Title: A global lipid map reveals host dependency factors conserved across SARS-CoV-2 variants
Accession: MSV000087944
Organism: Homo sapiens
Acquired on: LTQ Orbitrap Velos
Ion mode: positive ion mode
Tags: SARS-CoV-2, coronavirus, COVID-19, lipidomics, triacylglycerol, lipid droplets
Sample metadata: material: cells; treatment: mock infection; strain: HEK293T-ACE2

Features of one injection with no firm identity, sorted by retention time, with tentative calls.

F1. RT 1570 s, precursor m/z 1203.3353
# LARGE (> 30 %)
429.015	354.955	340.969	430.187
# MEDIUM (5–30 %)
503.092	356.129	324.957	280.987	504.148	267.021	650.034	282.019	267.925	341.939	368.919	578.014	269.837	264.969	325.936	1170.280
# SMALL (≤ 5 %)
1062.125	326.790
Reads as siloxane background ion. This scan alone may not settle the call. Confidence 0.93.

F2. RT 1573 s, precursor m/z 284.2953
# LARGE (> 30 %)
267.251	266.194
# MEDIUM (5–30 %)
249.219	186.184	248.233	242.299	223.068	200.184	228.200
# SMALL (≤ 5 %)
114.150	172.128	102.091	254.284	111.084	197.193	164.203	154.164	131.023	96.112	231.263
Composition C18H38NO+; not identified further. Much of the strong signal is not assigned to this ion.

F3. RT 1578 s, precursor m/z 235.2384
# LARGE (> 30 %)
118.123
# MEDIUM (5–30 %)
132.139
Tentative composition C12H31N2O2+. Confidence 0.68.
Peaks:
  118.123: C6H16NO+
  132.139: C7H18NO+

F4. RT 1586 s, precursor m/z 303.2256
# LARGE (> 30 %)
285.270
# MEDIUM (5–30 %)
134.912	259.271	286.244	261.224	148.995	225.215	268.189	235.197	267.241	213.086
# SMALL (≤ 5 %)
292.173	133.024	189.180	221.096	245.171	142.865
Tentative composition C13H32N2NaO4+. This ion alone may not settle the call. Much of the strong signal is not assigned to this ion.

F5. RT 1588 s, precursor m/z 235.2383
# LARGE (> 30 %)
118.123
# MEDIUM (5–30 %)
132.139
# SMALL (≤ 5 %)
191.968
Tentative composition C12H31N2O2+. Confidence 0.58.
Peaks:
  118.123: C6H16NO+
  132.139: C7H18NO+

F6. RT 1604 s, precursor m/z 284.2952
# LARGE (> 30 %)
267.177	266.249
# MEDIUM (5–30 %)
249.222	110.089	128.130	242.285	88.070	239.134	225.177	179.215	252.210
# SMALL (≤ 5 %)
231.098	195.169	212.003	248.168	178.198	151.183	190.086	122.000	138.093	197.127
Tentative composition C18H38NO+. Much of the strong signal is not assigned to this ion.

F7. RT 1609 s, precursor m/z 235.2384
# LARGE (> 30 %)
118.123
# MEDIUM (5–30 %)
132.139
Tentative composition C12H31N2O2+. Confidence 0.76.
Peaks:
  118.123: C6H16NO+
  132.139: C7H18NO+

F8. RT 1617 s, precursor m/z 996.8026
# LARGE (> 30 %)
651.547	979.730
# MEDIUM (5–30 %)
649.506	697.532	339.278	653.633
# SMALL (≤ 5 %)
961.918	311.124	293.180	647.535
Tentative composition C65H106NO6+.

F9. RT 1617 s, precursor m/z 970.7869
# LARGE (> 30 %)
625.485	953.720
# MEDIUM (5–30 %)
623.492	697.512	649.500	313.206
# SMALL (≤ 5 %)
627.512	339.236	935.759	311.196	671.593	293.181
Tentative composition C63H104NO6+. Confidence 0.85.
Peaks:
  623.492: C40H65NO4+•
  625.485: C40H65O5+

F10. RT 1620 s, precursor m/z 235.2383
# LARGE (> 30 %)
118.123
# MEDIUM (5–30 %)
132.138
Tentative composition C12H31N2O2+. Confidence 0.81.
Peaks:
  118.123: C6H16NO+
  132.138: C7H18NO+

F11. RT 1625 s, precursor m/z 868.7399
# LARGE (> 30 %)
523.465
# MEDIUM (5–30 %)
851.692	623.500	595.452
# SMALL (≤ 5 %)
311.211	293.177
Composition C55H98NO6+; not identified further.

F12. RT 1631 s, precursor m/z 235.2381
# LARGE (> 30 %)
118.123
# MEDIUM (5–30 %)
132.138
Tentative composition C12H31N2O2+. Confidence 0.68.
Peaks:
  118.123: C6H16NO+
  132.138: C7H18NO+

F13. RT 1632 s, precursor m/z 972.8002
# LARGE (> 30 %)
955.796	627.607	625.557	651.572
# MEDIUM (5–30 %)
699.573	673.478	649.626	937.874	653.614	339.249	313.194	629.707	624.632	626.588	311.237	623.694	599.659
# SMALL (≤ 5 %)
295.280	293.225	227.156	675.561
Composition C63H106NO6+; not identified further. Class: Glycerolipids. This scan alone may not settle the call. Confidence 0.93.
Peaks:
  311.237: C22H31O+
  624.632: C40H82NO3+
  625.557: C42H73O3+
  626.588: C42H76NO2+
  627.607: C43H79O2+
  651.572: C44H75O3+
  699.573: C48H75O3+

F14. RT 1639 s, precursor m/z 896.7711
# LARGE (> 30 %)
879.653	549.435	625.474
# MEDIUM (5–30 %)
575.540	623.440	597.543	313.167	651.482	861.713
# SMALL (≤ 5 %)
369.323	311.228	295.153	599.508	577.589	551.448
Composition C57H102NO6+; not identified further.

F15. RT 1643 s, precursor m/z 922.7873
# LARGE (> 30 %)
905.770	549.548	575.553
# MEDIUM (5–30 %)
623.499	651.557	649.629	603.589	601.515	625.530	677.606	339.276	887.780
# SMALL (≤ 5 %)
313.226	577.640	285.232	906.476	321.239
Composition C59H104NO6+; not identified further.
